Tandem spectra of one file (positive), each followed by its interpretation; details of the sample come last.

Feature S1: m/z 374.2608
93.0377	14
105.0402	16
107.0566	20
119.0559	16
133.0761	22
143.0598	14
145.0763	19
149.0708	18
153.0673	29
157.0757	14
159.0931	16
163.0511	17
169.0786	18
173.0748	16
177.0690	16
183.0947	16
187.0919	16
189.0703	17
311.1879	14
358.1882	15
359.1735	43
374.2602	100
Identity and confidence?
Small ions: 157.0757 C10H9N2+, 145.0763 C9H9N2+, 143.0598 C9H7N2+, 133.0761 C8H9N2+. Elutes at 0.6 min.

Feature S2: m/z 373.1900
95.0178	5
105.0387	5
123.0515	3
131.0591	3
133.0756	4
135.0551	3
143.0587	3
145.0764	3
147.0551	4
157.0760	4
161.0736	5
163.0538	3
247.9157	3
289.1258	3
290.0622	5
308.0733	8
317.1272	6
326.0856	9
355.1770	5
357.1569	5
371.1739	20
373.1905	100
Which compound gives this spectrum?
Neutral losses: C4H8 to 317.1272. Small ions: 157.0760 C10H9N2+, 145.0764 C9H9N2+, 133.0756 C8H9N2+. Elutes at 0.6 min.

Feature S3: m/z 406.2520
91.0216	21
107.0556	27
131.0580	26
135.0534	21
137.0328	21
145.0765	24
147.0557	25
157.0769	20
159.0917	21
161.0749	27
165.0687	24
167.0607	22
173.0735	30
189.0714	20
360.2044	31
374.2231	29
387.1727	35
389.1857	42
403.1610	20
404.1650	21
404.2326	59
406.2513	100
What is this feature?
Small ions: 159.0917 C10H11N2+, 145.0765 C9H9N2+. Possible markers: 159.0917 (tryptophan immonium). Elutes at 0.5 min.

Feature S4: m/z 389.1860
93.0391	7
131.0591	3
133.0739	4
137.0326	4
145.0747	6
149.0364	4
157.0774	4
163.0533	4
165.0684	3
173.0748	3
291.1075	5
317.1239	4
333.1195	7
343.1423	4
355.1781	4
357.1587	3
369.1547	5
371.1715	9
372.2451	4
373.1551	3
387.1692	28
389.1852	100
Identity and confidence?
Neutral losses: CH4O to 357.1587, C2H6O to 343.1423. Elutes at 0.5 min.

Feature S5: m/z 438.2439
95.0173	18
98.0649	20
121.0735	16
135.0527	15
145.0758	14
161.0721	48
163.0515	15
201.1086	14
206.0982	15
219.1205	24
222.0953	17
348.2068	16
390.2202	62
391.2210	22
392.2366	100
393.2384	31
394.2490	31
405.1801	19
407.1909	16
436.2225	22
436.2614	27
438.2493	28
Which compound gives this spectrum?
Neutral losses: CH2O2 to 392.2366. Small ions: 145.0758 C9H9N2+. Elutes at 0.4 min.

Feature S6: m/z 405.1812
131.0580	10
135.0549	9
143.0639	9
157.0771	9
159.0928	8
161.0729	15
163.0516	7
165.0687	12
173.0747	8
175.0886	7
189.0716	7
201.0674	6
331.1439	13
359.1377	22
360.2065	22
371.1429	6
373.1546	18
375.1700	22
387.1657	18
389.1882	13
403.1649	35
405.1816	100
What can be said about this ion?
Neutral losses: CH2O to 375.1700, CH4O to 373.1546, C2H6O to 359.1377. Best ion formula, uncertain: C24H25N2O4+. This scan alone may not settle the call. Elutes at 0.6 min.

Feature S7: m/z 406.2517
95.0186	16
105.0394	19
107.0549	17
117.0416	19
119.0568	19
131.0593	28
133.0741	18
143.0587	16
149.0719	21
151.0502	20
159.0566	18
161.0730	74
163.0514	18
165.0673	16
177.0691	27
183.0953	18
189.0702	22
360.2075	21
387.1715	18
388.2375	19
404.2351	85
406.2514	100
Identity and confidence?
No confident match or formula. Elutes at 0.4 min.

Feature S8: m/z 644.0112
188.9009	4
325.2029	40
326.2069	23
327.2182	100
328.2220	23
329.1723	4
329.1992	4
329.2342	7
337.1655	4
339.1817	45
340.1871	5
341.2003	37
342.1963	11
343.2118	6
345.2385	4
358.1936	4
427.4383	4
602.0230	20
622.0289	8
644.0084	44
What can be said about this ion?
Likely inorganic or metal-containing ion. This scan alone may not settle the call. (p = 0.78). Elutes at 0.1 min.

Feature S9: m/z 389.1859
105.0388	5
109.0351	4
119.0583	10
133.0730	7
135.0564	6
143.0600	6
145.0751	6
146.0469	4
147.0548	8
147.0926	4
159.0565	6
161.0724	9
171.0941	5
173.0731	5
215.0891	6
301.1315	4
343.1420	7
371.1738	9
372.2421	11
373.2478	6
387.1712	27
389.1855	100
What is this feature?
Neutral losses: H2O to 371.1738. Small ions: 143.0600 C9H7N2+. Elutes at 0.5 min.

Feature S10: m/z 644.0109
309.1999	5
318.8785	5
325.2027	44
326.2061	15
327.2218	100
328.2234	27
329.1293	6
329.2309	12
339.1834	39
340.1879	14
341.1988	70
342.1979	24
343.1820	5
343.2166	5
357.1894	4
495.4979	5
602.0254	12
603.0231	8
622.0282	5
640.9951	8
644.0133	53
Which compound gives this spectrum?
Likely inorganic or metal-containing ion. This scan alone may not settle the call. (p = 0.77). Elutes at 0.1 min.

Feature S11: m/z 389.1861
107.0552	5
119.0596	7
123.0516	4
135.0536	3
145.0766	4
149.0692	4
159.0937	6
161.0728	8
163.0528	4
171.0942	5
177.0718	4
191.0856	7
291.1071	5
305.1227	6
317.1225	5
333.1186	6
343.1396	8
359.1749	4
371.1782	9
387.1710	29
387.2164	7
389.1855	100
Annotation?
Neutral losses: CH2O to 359.1749. Small ions: 145.0766 C9H9N2+. Elutes at 0.6 min.

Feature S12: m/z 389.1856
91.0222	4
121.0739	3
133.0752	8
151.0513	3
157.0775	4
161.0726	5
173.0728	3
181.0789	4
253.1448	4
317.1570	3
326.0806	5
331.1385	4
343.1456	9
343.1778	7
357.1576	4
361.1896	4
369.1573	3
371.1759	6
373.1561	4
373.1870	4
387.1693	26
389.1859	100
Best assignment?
Neutral losses: CO to 361.1896, CH4O to 357.1576. Elutes at 0.6 min.

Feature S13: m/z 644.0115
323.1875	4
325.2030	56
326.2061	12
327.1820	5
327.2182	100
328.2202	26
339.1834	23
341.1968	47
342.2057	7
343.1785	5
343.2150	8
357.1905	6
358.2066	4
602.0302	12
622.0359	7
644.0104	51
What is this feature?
Likely inorganic or metal-containing ion. This scan alone may not settle the call. (p = 0.78). Elutes at 0.0 min.

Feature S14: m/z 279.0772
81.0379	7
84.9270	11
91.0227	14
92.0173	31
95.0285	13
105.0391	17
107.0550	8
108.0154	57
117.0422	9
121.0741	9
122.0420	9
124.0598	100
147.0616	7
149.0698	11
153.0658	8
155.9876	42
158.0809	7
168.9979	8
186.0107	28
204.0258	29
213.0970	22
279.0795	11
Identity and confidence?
Small ions: 158.0809 C7H12NO3+, 153.0658 C7H9N2O2+. Elutes at 0.5 min.

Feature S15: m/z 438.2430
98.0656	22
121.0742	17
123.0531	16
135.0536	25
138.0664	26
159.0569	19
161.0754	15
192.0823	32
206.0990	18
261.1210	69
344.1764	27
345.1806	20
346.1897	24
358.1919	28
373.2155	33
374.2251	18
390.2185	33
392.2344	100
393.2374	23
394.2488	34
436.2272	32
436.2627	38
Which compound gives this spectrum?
Neutral losses: CH2O2 + H2O to 374.2251. Small ions: 138.0664 C6H8N3O+. Elutes at 0.4 min.

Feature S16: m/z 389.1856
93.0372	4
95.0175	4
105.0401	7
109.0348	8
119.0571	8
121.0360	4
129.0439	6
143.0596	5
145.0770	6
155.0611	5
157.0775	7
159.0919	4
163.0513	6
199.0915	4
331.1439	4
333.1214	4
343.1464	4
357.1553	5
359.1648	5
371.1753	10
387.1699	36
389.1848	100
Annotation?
Neutral losses: H2O to 371.1753, C4H8 to 333.1214. Best ion formula, uncertain: C24H25N2O3+. May be an in-source fragment. Elutes at 0.6 min.

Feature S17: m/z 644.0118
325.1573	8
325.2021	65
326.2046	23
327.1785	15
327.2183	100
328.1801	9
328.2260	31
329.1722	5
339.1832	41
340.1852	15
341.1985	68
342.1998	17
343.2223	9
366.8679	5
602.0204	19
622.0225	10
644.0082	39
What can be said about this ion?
Likely inorganic or metal-containing ion. This scan alone may not settle the call. (p = 0.77). Elutes at 0.1 min.

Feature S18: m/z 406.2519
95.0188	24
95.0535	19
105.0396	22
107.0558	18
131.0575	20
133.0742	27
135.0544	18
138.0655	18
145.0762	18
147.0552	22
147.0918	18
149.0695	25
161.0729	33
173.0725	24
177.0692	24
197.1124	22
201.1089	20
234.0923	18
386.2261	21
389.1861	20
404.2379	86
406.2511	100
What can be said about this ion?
Small ions: 147.0918 C9H11N2+, 145.0762 C9H9N2+. Elutes at 0.4 min.

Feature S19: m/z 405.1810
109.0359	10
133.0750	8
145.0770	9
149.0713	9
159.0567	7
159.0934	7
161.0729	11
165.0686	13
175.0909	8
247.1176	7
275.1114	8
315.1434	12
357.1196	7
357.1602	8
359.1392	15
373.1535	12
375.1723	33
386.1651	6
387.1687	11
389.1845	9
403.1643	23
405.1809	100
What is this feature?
Neutral losses: H2O to 387.1687, CH4O to 373.1535, C2H6O to 359.1392. Best ion formula, uncertain: C24H25N2O4+. This scan alone may not settle the call. Elutes at 0.6 min.

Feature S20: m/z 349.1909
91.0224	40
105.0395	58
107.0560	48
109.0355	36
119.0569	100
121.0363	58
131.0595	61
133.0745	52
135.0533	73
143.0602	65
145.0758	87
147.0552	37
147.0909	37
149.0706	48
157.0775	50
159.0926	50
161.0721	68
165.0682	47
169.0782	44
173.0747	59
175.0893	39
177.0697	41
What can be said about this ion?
Small ions: 145.0758 C9H9N2+, 143.0602 C9H7N2+. Elutes at 0.6 min.

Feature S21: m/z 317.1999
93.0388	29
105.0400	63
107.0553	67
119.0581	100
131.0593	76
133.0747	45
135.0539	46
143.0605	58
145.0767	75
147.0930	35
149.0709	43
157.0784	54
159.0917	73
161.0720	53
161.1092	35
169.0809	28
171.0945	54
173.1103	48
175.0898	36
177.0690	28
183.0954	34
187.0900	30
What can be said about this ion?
Small ions: 159.0917 C10H11N2+, 143.0605 C9H7N2+. Possible markers: 159.0917 (tryptophan immonium). Elutes at 0.1 min.

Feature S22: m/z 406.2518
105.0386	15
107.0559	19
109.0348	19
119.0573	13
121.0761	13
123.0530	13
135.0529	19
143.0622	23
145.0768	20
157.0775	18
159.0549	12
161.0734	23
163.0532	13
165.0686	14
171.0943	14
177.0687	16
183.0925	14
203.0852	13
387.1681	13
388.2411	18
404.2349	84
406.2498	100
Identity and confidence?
Neutral losses: H2O to 388.2411. Elutes at 0.4 min.

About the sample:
Source: Sarcophyton trocheliophorum
MS platform: maXis
Latitude and longitude as deposited: 7.54 N, 134.47 E
Material: soft coral tissue, dried
Extract: dichloromethane-methanol (1:1)
Method: C18 reverse phase, ESI positive, maXis
Project: Sarcophyton coral samples from Palau
Keywords: coral
